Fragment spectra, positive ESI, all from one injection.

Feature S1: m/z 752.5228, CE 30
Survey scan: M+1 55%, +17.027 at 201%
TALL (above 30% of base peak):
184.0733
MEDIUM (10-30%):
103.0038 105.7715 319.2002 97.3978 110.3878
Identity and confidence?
Likely the lipid PC 34:5 (C42H74NO8P, [M+H]+). Elutes at 479 s.
Peak assignments: 184.0733 C5H15NO4P+

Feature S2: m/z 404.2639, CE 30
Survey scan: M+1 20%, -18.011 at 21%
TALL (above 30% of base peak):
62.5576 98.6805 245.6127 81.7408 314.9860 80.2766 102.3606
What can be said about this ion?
Best ion formula, uncertain: C20H38NO7+. A better scan would help confirm this. Much of the strong signal is not assigned to this ion. Elutes at 477 s.

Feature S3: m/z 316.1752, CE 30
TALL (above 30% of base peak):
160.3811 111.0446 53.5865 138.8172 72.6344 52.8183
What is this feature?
Best ion formula, uncertain: C15H26NO6+. A better scan would help confirm this. Much of the strong signal is not assigned to this ion. The spectrum may be mixed. Elutes at 479 s.

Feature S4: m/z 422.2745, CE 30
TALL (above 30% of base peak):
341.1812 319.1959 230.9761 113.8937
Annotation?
Best ion formula, uncertain: C20H40NO8+. Another ion of the same compound would help confirm this. Elutes at 476 s.

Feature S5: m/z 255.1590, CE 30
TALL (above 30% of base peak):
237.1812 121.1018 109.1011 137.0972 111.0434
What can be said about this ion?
Best ion formula, uncertain: C14H23O4+. A better scan would help confirm this. The spectrum may be mixed. Elutes at 478 s.
Peak assignments: 109.1011 C8H13+ | 111.0434 C6H7O2+ | 121.1018 C9H13+

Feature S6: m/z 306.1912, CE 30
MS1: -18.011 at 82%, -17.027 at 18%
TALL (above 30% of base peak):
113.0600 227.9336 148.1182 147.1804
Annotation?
Best ion formula, uncertain: C14H28NO6+. A better scan would help confirm this. Elutes at 476 s.

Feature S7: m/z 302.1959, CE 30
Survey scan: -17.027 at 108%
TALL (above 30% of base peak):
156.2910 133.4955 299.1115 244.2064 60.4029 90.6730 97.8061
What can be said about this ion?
Composition C15H28NO5+; not identified further. A better scan would help confirm this. Much of the strong signal is not assigned to this ion. Elutes at 479 s.

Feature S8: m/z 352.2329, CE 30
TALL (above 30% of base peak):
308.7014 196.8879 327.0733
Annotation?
Best ion formula, uncertain: C16H34NO7+. Another ion of the same compound would help confirm this. Much of the strong signal is not assigned to this ion. The spectrum may be mixed. Elutes at 476 s.

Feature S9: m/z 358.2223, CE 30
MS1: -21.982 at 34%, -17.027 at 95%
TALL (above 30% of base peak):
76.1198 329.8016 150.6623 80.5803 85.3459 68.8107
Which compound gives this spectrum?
Best ion formula, uncertain: C18H32NO6+. Another ion of the same compound would help confirm this. Much of the strong signal is not assigned to this ion. Elutes at 476 s.

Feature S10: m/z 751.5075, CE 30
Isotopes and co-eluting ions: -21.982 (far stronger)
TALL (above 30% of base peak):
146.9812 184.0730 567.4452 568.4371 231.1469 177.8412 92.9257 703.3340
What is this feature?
Composition C40H74NNaO8P+; not identified further. The selected precursor is its M+1 isotope peak. Elutes at 478 s.

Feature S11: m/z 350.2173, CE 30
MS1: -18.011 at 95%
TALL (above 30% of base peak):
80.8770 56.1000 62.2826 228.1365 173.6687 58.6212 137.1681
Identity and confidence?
Best ion formula, uncertain: C16H32NO7+. Another ion of the same compound would help confirm this. Much of the strong signal is not assigned to this ion. Elutes at 476 s.

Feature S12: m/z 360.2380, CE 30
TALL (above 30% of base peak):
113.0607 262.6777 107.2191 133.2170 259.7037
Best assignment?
Best ion formula, uncertain: C18H34NO6+. A better scan would help confirm this. Much of the strong signal is not assigned to this ion. The spectrum may be mixed. Elutes at 476 s.

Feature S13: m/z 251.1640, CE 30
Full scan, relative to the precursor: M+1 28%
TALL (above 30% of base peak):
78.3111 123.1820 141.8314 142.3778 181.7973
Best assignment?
Best ion formula, uncertain: C15H23O3+. A better scan would help confirm this. Much of the strong signal is not assigned to this ion. Elutes at 478 s.

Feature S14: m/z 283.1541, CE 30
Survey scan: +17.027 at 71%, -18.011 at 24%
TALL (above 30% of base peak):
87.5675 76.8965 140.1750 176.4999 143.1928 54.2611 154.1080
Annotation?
Composition C15H23O5+; not identified further. A better scan would help confirm this. Much of the strong signal is not assigned to this ion. Elutes at 476 s.

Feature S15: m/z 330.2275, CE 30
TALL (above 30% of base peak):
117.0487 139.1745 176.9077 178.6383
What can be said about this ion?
Best ion formula, uncertain: C17H32NO5+. A better scan would help confirm this. Much of the strong signal is not assigned to this ion. The spectrum may be mixed. Elutes at 476 s.

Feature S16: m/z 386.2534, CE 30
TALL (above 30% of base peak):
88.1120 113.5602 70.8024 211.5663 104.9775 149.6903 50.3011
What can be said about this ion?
Composition C20H36NO6+; not identified further. A better scan would help confirm this. Much of the strong signal is not assigned to this ion. The spectrum may be mixed. Elutes at 476 s.

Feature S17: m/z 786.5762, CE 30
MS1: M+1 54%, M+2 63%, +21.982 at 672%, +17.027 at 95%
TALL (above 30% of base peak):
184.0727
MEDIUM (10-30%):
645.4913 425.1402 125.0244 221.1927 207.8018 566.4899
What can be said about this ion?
Best ion formula, uncertain: C42H81N3O8P+. Another ion of the same compound would help confirm this. Elutes at 478 s.
Peak assignments: 184.0727 C5H15NO4P+ | 566.4899 C31H69NO5P+

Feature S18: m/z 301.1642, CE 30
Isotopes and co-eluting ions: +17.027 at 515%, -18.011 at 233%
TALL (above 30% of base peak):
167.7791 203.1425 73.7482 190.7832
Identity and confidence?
Best ion formula, uncertain: C15H25O6+. Another ion of the same compound would help confirm this. Much of the strong signal is not assigned to this ion. Elutes at 479 s.

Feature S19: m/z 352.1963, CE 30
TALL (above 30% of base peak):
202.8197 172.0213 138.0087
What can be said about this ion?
Best ion formula, uncertain: C15H30NO8+. Another ion of the same compound would help confirm this. The spectrum may be mixed. Elutes at 478 s.

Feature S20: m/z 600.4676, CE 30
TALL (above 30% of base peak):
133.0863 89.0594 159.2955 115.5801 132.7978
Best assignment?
Polidocanol, CCCCCCCCCCCCOCCOCCOCCOCCOCCOCCOCCOCCOCCO or a close isomer (C30H62O10, [M+NH4]+). Elutes at 479 s.
Ranked candidates for C30H62O10 [M+NH4]+: Polidocanol, CCCCCCCCCCCCOCCOCCOCCOCCOCCOCCOCCOCCOCCO (0.38) | CCCCCCCCCCCCC(O)COCCOCCOCCOCCOCCOCCOCCOCCO (0.03) | not listed (0.59)
Peak assignments: 89.0594 C4H9O2+ | 133.0863 C6H13O3+

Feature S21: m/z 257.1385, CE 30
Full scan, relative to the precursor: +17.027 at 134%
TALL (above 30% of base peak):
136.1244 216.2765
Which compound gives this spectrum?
Best ion formula, uncertain: C13H21O5+. Another ion of the same compound would help confirm this. Elutes at 476 s.

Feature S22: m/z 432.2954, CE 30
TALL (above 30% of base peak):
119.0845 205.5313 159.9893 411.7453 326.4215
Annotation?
Best ion formula, uncertain: C22H42NO7+. A better scan would help confirm this. Much of the strong signal is not assigned to this ion. The spectrum may be mixed. Elutes at 479 s.

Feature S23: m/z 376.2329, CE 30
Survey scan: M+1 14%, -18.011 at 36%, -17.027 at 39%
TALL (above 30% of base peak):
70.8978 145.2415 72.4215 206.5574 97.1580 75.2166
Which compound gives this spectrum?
Best ion formula, uncertain: C18H34NO7+. A better scan would help confirm this. Much of the strong signal is not assigned to this ion. Elutes at 477 s.

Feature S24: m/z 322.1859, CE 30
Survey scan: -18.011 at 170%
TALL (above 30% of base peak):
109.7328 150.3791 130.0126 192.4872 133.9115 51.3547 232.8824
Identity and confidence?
Best ion formula, uncertain: C14H28NO7+. A better scan would help confirm this. Much of the strong signal is not assigned to this ion. Elutes at 476 s.

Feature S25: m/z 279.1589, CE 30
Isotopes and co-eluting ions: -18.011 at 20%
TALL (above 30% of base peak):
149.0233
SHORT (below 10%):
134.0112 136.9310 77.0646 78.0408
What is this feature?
Likely formula C16H22O4 ([M+H]+, ion C16H23O4+). Elutes at 477 s.
Ranked candidates for C16H22O4 [M+H]+: Dibutyl phthalate, CCCCOC(=O)c1ccccc1C(=O)OCCCC (0.26) | Diisobutyl phthalate, CC(C)COC(=O)c1ccccc1C(=O)OCC(C)C (0.04) | Octyl hydrogen phthalate, CCCCCCCCOC(=O)c1ccccc1C(=O)O (0.04) | not listed (0.66)
Peak assignments: 149.0233 C8H5O3+

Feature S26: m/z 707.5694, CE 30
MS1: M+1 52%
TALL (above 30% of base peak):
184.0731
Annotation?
Best ion formula, uncertain: C38H80N2O7P+. A better scan would help confirm this. Elutes at 477 s.
Peak assignments: 184.0731 C5H15NO4P+

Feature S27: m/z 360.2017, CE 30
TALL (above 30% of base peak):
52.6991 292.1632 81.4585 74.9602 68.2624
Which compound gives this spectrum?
Best ion formula, uncertain: C17H30NO7+. Another ion of the same compound would help confirm this. Much of the strong signal is not assigned to this ion. The spectrum may be mixed. Elutes at 478 s.

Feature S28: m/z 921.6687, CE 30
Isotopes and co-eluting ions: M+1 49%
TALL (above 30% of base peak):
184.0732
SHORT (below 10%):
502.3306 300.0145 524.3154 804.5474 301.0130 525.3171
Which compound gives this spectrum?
Likely the lipid PC 44:7;O (C52H90NO9P, [M+NH4]+). Elutes at 476 s.
Peak assignments: 184.0732 C5H15NO4P+ | 502.3306 C33H44NO3+

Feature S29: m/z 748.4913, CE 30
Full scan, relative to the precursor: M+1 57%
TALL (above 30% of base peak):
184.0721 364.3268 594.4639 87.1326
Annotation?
Likely the lipid PC 34:7 (C42H70NO8P, [M+H]+). Elutes at 479 s.
Peak assignments: 184.0721 C5H15NO4P+ | 594.4639 C35H65NO4P+

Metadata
Sample origin: Caenorhabditis elegans
Instrument: Thermo Orbitrap ID-X Tribrid
Genotype: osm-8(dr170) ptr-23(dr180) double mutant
Method: positive mode lipidomics, C18
Medium: NGM plates with OP50, 51 mM NaCl
Material: whole worms (day 1 adults)
Time: day 1 adult
Run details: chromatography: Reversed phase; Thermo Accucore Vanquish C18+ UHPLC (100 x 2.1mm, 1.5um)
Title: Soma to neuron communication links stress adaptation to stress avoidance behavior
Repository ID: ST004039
